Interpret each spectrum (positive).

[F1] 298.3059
(95.085, 59)(C7H11+) (96.084, 9) (97.101, 16)(C7H13+) (101.004, 7) (103.074, 7) (109.064, 9) (116.069, 7) (116.926, 9) (118.924, 9) (121.101, 9)(C9H13+ (loss of C10H27NO)) (126.075, 11) (131.047, 8) (135.115, 10)(C10H15+ (loss of C9H25NO)) (141.071, 10) (153.975, 7) (173.095, 11) (182.940, 8) (192.092, 29) (197.971, 7) (202.079, 9) (220.088, 26) (231.096, 12) (235.113, 8) (238.253, 13)(C16H32N+ (loss of C3H8O)) (247.071, 8) (253.018, 8) (280.301, 100)(C19H38N+ (loss of H2O)) (281.306, 25)
Assignment: Likely formula C19H39NO ([M+H]+, ion C19H40NO+). A better scan would help confirm this. Eluted at 10.3 min.

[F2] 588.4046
(306.240, 22) (307.244, 4) (447.330, 1) (560.413, 2)(C29H55N5NaO4+ (loss of CO)) (588.409, 100)(C30H55N5NaO5+ (precursor))
Assignment: Tentatively Viscumamide, CCC(C)C1NC(=O)C(CC(C)C)NC(=O)C(C(C)CC)NC(=O)C(CC(C)C)NC(=O)C(CC(C)C)NC1=O or a related isomer (C30H55N5O5, [M+Na]+). Class: Carboxylic acids and derivatives. This ion alone may not settle the call. Eluted at 10.5 min.

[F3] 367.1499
(105.032, 24)(C7H5O+) (115.053, 72)(C9H7+) (116.056, 6) (121.099, 7)(C9H13+) (129.102, 4) (131.048, 8)(C9H7O+) (132.102, 8) (143.049, 17)(C10H7O+) (159.044, 15)(C10H7O2+) (178.078, 14) (187.039, 40)(C11H7O3+ (loss of C11H16O2)) (188.042, 4) (190.076, 6) (191.085, 100)(C15H11+ (loss of C7H12O5)) (192.090, 18) (193.100, 18)(C15H13+ (loss of C7H10O5)) (202.077, 12) (203.086, 61)(C16H11+ (loss of C6H12O5)) (204.089, 11) (205.100, 9)(C16H13+ (loss of C6H10O5)) (219.080, 96)(C16H11O+ (loss of C6H12O4)) (220.084, 16) (221.098, 6) (231.082, 23)(C17H11O+ (loss of C5H12O4)) (247.074, 17)(C17H11O2+ (loss of C5H12O3)) (265.086, 41)(C17H13O3+ (loss of C5H10O2)) (293.080, 5)(C18H13O4+ (loss of C4H10O)) (365.139, 7)
Assignment: Likely formula C22H22O5 ([M+H]+, ion C22H23O5+). Eluted at 10.5 min.

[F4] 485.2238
(101.061, 8) (122.079, 20) (125.097, 10)(C8H13O+) (143.117, 8) (172.033, 7) (185.117, 15)(C10H17O3+) (195.005, 8) (203.086, 7) (219.078, 18) (265.052, 13) (281.054, 13)(C11H15NaO5P+) (287.033, 7) (293.684, 7) (304.122, 9) (310.059, 10) (325.273, 19) (333.118, 9) (341.111, 48)(C14H23NaO6P+ (loss of C8H16O2)) (342.123, 10) (354.939, 12) (389.128, 10)(C15H27NaO8P+ (loss of C7H12)) (397.181, 21) (427.216, 10)(C20H37NaO6P+ (loss of C2H2O2)) (445.232, 42) (446.234, 10) (472.275, 13) (477.065, 7) (485.229, 100)(C22H39NaO8P+ (precursor))
Assignment: Likely formula C22H39O8P ([M+Na]+, ion C22H39NaO8P+). A better scan would help confirm this. Eluted at 10.4 min.
Candidates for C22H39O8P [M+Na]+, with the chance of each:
  CCCCOCCOCCOP(=O)(OCCOCCOCCCC)Oc1ccccc1 (in silico) (0.17)
  something else (0.83)

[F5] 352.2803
(95.085, 100)(C7H11+) (97.100, 10)(C7H13+) (107.082, 15) (109.099, 22)(C8H13+) (111.117, 8)(C8H15+) (119.084, 22)(C9H11+) (121.100, 9)(C9H13+) (123.079, 10)(C8H11O+) (123.117, 13)(C9H15+) (129.101, 11) (132.101, 98)(C6H14NO2+) (133.101, 7)(C10H13+) (140.996, 7) (147.118, 9) (158.995, 7) (202.077, 7) (204.093, 7) (204.188, 7) (214.142, 8)(C11H20NO3+ (loss of C10H18)) (220.088, 8) (221.097, 7) (243.047, 8) (253.032, 8) (272.250, 10) (313.187, 7) (349.321, 11) (350.323, 7) (352.284, 27)(C21H38NO3+ (precursor))
Assignment: Best ion formula, uncertain: C21H38NO3+. Eluted at 10.7 min.

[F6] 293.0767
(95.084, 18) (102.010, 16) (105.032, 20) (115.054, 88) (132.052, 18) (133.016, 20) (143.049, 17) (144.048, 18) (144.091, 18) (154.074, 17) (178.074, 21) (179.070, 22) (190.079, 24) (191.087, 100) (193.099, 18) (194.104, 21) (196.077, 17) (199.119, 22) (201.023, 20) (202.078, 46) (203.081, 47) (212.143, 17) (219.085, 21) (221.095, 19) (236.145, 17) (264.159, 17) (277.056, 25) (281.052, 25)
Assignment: Best ion formula, uncertain: C18H13O4+. A better scan would help confirm this. Some main peaks are unassigned, so the spectrum may be mixed. Eluted at 10.5 min.

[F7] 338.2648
(95.084, 50)(C7H11+) (96.089, 5) (97.063, 5)(C6H9O+) (105.069, 5)(C8H9+) (107.085, 6)(C8H11+) (109.100, 25)(C8H13+) (110.102, 5) (112.006, 6) (112.074, 5)(C6H10NO+) (119.086, 10)(C9H11+) (121.100, 9)(C9H13+) (123.117, 19)(C9H15+) (125.096, 6)(C8H13O+) (130.084, 4)(C6H12NO2+) (132.101, 100)(C6H14NO2+) (133.104, 11) (137.094, 9)(C9H13O+) (147.114, 6)(C11H15+ (loss of C9H21NO3)) (163.148, 6)(C12H19+ (loss of C8H17NO3)) (165.162, 10)(C12H21+ (loss of C8H15NO3)) (179.192, 4) (185.165, 5) (192.091, 6) (205.102, 5) (207.178, 5) (289.162, 5) (292.264, 9)(C19H34NO+ (loss of CH2O2)) (338.270, 9)(C20H36NO3+ (precursor))
Assignment: Likely formula C20H35NO3 ([M+H]+, ion C20H36NO3+). Eluted at 10.3 min.

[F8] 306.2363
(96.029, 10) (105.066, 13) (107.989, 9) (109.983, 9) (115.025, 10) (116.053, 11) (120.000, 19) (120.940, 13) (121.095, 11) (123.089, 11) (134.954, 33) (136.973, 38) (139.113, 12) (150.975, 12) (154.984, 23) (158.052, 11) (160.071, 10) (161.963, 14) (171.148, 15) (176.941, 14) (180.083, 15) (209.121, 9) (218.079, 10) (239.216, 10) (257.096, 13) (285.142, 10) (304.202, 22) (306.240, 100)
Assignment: Best ion formula, uncertain: C17H33NNaO2+. This ion alone may not settle the call. Some main peaks are unassigned, so the spectrum may be mixed. Eluted at 10.6 min.

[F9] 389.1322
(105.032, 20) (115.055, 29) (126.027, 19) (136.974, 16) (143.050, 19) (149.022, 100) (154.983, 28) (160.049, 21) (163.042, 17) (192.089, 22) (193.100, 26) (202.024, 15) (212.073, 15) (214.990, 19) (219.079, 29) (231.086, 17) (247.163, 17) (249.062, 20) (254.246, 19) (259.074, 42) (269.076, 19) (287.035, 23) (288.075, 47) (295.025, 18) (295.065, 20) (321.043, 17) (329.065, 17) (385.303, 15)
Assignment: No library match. Candidate ion formulas, none certain: C19H21N2O7+ (83% of fragment height). Eluted at 10.5 min.

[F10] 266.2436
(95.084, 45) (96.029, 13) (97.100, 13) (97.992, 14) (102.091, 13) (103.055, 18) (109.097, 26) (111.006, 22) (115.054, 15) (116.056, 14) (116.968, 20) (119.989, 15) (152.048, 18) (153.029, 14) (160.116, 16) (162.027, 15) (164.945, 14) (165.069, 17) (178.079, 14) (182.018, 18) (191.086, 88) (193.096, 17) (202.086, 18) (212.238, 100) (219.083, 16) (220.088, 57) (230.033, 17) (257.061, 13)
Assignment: Best ion formula, uncertain: C17H32NO+. A better scan would help confirm this. Some main peaks are unassigned, so the spectrum may be mixed. Eluted at 10.4 min.

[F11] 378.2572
(95.084, 1) (132.101, 1) (154.083, 2)(C6H13NNaO2+) (170.048, 1) (188.061, 1) (196.094, 1) (265.178, 19) (266.181, 2) (352.215, 1) (370.225, 1) (378.261, 100)(C20H37NNaO4+ (precursor))
Assignment: Best ion formula, uncertain: C20H37NNaO4+. This ion alone may not settle the call. Eluted at 10.3 min.

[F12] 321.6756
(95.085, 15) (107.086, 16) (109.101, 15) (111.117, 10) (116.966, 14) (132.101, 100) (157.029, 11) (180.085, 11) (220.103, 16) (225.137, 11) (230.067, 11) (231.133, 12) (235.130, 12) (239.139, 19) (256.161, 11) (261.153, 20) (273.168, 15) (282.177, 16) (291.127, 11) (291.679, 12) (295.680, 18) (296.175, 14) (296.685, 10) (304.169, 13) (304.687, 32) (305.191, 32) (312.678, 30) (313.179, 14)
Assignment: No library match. No confident formula. By mass alone: 111.117 C8H15+, 107.086 C8H11+. Eluted at 10.2 min.

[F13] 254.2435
(95.084, 14)(C7H11+ (loss of C9H21NO)) (97.100, 33)(C7H13+ (loss of C9H19NO)) (98.102, 5) (101.949, 6) (105.068, 4)(C8H9+ (loss of C8H23NO)) (107.045, 5) (107.982, 4) (111.116, 8)(C8H15+ (loss of C8H17NO)) (115.962, 5) (128.986, 5) (134.980, 4) (136.057, 5) (136.076, 4) (142.054, 4) (143.089, 4) (156.175, 9)(C10H22N+ (loss of C6H10O)) (166.054, 4) (167.073, 17) (168.072, 5) (169.089, 4) (170.047, 5) (185.172, 4) (191.084, 6) (202.075, 5) (212.237, 100)(C14H30N+ (loss of C2H2O)) (213.239, 14) (220.108, 6) (254.246, 16)(C16H32NO+ (precursor))
Assignment: Likely formula C16H31NO ([M+H]+, ion C16H32NO+). A better scan would help confirm this. Eluted at 10.4 min.

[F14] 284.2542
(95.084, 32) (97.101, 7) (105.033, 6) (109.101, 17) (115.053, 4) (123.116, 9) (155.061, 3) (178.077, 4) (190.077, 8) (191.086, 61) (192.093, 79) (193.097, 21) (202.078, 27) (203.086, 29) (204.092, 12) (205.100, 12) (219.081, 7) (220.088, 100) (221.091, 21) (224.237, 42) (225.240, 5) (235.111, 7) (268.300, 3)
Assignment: Ion formula C17H34NO2+; adduct and structure open. A better scan would help confirm this. Some main peaks are unassigned, so the spectrum may be mixed. Eluted at 10.4 min.

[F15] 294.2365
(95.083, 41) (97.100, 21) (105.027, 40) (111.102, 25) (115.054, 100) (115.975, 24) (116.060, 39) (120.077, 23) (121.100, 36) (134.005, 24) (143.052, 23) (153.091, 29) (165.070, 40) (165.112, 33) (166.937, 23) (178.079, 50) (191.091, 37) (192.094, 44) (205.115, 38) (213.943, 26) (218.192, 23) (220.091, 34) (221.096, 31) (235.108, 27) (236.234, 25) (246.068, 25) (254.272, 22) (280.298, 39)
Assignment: Best ion formula, uncertain: C16H33NNaO2+. This ion alone may not settle the call. Eluted at 10.4 min.

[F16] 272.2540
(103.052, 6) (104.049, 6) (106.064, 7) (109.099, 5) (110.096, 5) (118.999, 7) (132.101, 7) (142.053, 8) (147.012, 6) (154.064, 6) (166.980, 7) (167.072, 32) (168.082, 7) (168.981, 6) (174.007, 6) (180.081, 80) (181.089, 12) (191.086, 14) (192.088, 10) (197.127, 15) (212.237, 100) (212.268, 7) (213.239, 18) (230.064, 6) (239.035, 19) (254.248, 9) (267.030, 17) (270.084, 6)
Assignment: Best ion formula, uncertain: C16H34NO2+. Some main peaks are unassigned, so the spectrum may be mixed. Eluted at 10.5 min.

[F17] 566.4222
(154.158, 7)(C10H20N+) (199.181, 57)(C11H23N2O+) (200.184, 4) (227.175, 100) (228.179, 14) (267.242, 10)(C16H31N2O+) (295.237, 16) (340.259, 67)(C18H34N3O3+) (341.263, 15) (408.326, 4)(C28H42NO+ (loss of C2H14N4O4)) (409.328, 3) (425.346, 10) (453.343, 28) (454.344, 6) (521.404, 3) (538.434, 6)(C29H56N5O4+ (loss of CO)) (566.425, 12)(C30H56N5O5+ (precursor))
Assignment: Tentatively Viscumamide, CCC(C)C1NC(=O)C(CC(C)C)NC(=O)C(C(C)CC)NC(=O)C(CC(C)C)NC(=O)C(CC(C)C)NC1=O or a related isomer (C30H55N5O5, [M+H]+). Class: Carboxylic acids and derivatives. Eluted at 10.6 min.
Candidates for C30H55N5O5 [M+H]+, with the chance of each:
  CC(C)CC1NC(=O)C(CC(C)C)NC(=O)C(CC(C)C)NC(=O)C(CC(C)C)NC(=O)C(CC(C)C)NC1=O (0.19)
  Viscumamide, CCC(C)C1NC(=O)C(CC(C)C)NC(=O)C(C(C)CC)NC(=O)C(CC(C)C)NC(=O)C(CC(C)C)NC1=O (0.13)
  Clavatustide C, CCC(C)C1NC(=O)C(CC(C)C)NC(=O)C(CC(C)C)NC(=O)C(CC(C)C)NC(=O)C(C(C)CC)NC1=O (0.07)
  Cyclo-(L-Ile-Leu-Leu-Leu-Leu), CCC(C)C1NC(=O)C(CC(C)C)NC(=O)C(CC(C)C)NC(=O)C(CC(C)C)NC(=O)C(CC(C)C)NC1=O (0.07)
  something else (0.54)

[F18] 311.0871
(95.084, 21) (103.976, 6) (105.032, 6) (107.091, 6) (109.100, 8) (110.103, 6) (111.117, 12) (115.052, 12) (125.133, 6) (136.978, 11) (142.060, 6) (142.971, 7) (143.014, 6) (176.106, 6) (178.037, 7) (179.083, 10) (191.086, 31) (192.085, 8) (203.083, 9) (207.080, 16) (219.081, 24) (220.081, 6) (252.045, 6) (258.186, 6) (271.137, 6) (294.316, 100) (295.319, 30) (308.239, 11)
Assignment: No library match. No confident formula. By mass alone: 125.133 C9H17+, 111.117 C8H15+. Eluted at 10.5 min.

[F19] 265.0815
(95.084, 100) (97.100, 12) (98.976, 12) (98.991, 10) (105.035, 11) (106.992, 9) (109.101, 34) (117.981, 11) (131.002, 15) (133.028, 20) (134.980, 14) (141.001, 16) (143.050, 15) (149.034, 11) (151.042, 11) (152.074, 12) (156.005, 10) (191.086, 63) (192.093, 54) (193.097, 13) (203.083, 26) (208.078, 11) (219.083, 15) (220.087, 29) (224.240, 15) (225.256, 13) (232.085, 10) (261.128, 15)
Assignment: Best ion formula, uncertain: C17H13O3+. A better scan would help confirm this. Eluted at 10.5 min.

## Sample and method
Sample origin: Photorhabdus or Xenorhabdus
Instrument: impact
Preparation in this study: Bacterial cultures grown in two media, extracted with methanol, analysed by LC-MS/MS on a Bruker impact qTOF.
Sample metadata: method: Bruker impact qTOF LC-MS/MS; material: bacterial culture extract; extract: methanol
Title: PhotoXeno Thai screen
